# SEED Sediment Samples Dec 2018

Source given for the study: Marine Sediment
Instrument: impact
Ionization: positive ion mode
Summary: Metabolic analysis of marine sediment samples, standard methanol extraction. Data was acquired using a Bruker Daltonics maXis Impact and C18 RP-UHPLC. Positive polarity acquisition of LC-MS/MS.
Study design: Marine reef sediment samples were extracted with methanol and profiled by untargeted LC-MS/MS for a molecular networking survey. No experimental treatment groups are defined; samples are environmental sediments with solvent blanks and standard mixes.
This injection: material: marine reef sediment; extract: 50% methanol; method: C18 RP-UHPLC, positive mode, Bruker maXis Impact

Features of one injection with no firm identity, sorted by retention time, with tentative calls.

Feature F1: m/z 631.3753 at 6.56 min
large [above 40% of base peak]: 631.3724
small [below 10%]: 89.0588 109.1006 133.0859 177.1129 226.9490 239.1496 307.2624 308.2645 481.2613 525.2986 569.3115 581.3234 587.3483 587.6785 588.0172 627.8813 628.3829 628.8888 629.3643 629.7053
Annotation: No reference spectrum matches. Formula: undetermined. By mass alone: 133.0859 C6H13O3+, 109.1006 C8H13+.

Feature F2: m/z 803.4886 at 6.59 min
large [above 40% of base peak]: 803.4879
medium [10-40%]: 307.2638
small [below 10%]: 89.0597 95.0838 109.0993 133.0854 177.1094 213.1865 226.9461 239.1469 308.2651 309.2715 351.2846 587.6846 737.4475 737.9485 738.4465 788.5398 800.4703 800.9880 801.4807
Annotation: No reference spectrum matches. Formula: undetermined. By mass alone: 133.0854 C6H13O3+, 89.0597 C4H9O2+.

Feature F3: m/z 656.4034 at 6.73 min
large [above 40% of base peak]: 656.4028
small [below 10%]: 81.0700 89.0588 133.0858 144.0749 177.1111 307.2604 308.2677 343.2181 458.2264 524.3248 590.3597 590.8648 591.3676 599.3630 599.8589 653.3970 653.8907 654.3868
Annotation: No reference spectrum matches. Formula: undetermined. By mass alone: 133.0858 C6H13O3+, 81.0700 C6H9+.

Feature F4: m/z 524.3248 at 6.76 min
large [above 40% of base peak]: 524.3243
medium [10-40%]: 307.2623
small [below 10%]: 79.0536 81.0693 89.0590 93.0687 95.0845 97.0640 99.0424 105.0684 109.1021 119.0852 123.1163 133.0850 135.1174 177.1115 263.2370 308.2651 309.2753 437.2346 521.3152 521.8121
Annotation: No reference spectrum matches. Formula: undetermined. By mass alone: 123.1163 C9H15+, 119.0852 C9H11+, 89.0590 C4H9O2+, 81.0693 C6H9+, 79.0536 C6H7+.

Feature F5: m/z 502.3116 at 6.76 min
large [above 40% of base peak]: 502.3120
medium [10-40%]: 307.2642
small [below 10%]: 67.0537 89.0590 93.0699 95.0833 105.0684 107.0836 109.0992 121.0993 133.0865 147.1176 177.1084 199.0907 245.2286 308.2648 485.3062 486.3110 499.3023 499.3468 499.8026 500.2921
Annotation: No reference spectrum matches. Formula: undetermined. By mass alone: 93.0699 C7H9+, 89.0590 C4H9O2+, 67.0537 C5H7+.

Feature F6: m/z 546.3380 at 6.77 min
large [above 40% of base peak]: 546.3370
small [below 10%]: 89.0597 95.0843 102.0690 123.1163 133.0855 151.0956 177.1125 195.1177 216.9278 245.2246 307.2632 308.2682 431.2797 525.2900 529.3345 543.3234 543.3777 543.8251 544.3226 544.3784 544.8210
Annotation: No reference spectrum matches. Formula: undetermined. By mass alone: 133.0855 C6H13O3+, 123.1163 C9H15+, 89.0597 C4H9O2+.

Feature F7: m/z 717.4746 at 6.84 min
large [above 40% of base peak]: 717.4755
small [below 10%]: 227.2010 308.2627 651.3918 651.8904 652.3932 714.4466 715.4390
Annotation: Tentative composition C44H66N2O4P+. A better scan would help confirm this.

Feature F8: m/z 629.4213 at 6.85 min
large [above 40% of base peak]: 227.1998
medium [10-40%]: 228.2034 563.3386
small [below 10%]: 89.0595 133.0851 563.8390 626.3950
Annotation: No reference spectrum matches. Ranked ion formulas (unconfirmed): C41H57O5+ (score 0.15, explains 61%).

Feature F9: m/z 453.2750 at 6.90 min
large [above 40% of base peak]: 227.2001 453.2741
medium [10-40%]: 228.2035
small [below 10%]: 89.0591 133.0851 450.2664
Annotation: [M+H]+ of C27H36N2O4; best candidate, uncertain: Repaglinide, CCOc1cc(CC(=O)NC(CC(C)C)c2ccccc2N2CCCCC2)ccc1C(=O)O. A better scan would help confirm this. (p = 0.56).
Peaks: 227.2001 C14H27O2+
Possible structures for C27H36N2O4 [M+H]+ (probability): Repaglinide, CCOc1cc(CC(=O)NC(CC(C)C)c2ccccc2N2CCCCC2)ccc1C(=O)O (0.56); other (0.44)

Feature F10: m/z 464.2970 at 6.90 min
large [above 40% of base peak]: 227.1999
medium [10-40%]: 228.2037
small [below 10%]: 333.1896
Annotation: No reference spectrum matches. Ranked ion formulas (unconfirmed): C21H42N3O8+ (score 0.11, explains 72%).

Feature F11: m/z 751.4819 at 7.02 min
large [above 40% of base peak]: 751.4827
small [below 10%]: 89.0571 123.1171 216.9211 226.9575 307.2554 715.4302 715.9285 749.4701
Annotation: Tentative composition C36H72NaO14+. A better scan would help confirm this.

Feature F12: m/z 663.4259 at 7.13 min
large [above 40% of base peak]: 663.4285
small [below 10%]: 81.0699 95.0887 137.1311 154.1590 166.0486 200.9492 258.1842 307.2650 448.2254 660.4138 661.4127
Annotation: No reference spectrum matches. Formula: undetermined. By mass alone: 154.1590 C10H20N+, 81.0699 C6H9+.

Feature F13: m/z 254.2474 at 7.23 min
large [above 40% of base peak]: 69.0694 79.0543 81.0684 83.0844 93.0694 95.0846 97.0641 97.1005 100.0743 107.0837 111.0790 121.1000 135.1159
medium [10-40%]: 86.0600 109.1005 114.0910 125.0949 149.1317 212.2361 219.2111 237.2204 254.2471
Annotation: Composition C16H32NO+; not identified further. (p = 1.00).
Peaks: 69.0694 C5H9+; 79.0543 C6H7+; 86.0600 C4H8NO+; 93.0694 C7H9+; 95.0846 C7H11+; 97.0641 C6H9O+; 97.1005 C7H13+; 109.1005 C8H13+; 114.0910 C6H12NO+; 121.1000 C9H13+; 135.1159 C10H15+; 212.2361 C14H30N+ (C2H2O lost); 219.2111 C16H27+ (H2O + NH3 lost); 237.2204 C16H29O+ (NH3 lost); 254.2471 C16H32NO+ (precursor)

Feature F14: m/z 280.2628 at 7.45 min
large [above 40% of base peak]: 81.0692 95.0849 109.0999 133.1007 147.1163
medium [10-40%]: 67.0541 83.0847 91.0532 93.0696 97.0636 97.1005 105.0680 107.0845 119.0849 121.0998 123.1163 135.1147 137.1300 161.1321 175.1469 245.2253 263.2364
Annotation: Tentatively the lipid FA 18:2 amide (C18H33NO, [M+H]+). (p = 0.56).
Peaks: 67.0541 C5H7+; 81.0692 C6H9+; 83.0847 C6H11+; 91.0532 C7H7+; 93.0696 C7H9+; 95.0849 C7H11+; 97.1005 C7H13+; 107.0845 C8H11+; 119.0849 C9H11+; 123.1163 C9H15+; 133.1007 C10H13+; 147.1163 C11H15+; 245.2253 C18H29+ (H2O + NH3 lost); 263.2364 C18H31O+ (NH3 lost)

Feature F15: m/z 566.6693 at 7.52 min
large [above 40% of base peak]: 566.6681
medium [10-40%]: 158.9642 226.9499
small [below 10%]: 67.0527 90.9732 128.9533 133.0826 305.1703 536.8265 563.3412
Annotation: Reads as inorganic or metal-containing ion. (p = 0.65)

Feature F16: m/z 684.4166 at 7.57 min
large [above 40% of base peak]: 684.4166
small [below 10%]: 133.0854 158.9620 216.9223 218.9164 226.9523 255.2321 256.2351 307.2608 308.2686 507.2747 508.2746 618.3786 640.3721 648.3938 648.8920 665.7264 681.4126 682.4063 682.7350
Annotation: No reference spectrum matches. Formula: undetermined. Losses from the precursor: 2 H2O to 648.3938. By mass alone: 133.0854 C6H13O3+.

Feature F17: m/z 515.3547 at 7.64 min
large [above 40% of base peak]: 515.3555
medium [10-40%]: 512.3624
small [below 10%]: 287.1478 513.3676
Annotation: Tentative composition C26H52NaO8+.

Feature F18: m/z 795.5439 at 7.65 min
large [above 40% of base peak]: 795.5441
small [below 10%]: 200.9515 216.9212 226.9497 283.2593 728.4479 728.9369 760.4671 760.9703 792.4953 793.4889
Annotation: Tentative composition C39H80NaO14+. Another ion of the same compound would help confirm this.

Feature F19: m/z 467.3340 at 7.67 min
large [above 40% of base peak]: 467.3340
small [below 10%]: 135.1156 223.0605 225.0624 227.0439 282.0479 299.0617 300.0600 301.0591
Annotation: Reads as siloxane background ion. A better scan would help confirm this. (p = 0.93)

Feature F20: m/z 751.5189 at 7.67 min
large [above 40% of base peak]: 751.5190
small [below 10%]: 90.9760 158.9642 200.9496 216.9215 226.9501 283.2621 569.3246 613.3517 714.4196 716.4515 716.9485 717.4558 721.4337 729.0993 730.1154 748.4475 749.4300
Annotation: Tentative composition C37H76NaO13+. Another ion of the same compound would help confirm this.

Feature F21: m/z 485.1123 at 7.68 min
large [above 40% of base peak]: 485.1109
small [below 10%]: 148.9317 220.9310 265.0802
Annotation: Composition C23H21F3N2NaO3S+; not identified further. Another ion of the same compound would help confirm this.

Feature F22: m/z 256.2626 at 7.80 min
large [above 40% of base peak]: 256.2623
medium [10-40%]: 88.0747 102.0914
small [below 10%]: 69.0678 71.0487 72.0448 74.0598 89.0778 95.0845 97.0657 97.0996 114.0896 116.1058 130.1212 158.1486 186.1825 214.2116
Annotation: Tentatively amylamine-C11:0, CCCCCCCCCCC(=O)NCCCCC or a related isomer (C16H33NO, [M+H]+). Likely class: Fatty Acyls. A better scan would help confirm this. (p = 0.68).
Peaks: 71.0487 C4H7O+; 72.0448 C3H6NO+; 74.0598 C3H8NO+; 88.0747 C4H10NO+; 95.0845 C7H11+; 102.0914 C5H12NO+; 256.2623 C16H34NO+ (precursor)
